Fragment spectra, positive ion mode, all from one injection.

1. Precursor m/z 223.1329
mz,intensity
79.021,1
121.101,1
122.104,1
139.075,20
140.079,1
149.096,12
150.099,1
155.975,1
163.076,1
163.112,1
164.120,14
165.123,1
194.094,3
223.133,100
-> Ion formula probably C13H19O3+. RT = 304 s

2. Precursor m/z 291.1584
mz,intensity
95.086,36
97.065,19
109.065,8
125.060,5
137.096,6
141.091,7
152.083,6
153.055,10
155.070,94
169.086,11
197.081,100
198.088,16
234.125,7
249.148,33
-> Likely formula C17H22O4 ([M+H]+, ion C17H23O4+). Likely class: Pyrans. RT = 304 s

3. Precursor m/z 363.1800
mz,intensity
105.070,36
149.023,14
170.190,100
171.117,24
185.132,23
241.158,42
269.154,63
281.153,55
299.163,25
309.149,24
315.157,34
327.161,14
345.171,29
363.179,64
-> Ion formula C20H27O6+; adduct and structure open. RT = 300 s

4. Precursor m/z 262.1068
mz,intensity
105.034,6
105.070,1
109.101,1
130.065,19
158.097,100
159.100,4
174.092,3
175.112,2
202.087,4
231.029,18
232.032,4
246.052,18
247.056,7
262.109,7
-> Likely formula C14H15NO4 ([M+H]+, ion C14H16NO4+). RT = 300 s

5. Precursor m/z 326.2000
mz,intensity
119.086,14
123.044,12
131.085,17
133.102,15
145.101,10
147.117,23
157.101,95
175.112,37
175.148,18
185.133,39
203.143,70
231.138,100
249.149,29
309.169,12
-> Small ions: 147.117 C11H15+, 133.102 C10H13+, 131.085 C10H11+. RT = 299 s

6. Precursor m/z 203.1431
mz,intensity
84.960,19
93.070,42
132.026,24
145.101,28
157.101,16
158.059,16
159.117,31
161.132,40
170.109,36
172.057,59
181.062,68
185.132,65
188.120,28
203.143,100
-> Ion formula C14H19O+; adduct and structure open. RT = 302 s

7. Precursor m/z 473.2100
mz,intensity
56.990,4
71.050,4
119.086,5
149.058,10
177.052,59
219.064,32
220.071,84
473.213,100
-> Small ions: 119.086 C9H11+, 71.050 C4H7O+. RT = 300 s

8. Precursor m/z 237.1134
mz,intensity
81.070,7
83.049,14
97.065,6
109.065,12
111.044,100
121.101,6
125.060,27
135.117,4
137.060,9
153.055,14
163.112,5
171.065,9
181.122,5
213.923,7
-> Ion formula probably C13H17O4+. RT = 303 s

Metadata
Acquired on: Q-Exactive plus
Study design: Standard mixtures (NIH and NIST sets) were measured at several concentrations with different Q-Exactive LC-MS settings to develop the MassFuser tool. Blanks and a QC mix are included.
Method: MS1 resolution 17K, TOP8
Run type: standard
Material: NIH standard mixture
Dose: concentration level 1
Study: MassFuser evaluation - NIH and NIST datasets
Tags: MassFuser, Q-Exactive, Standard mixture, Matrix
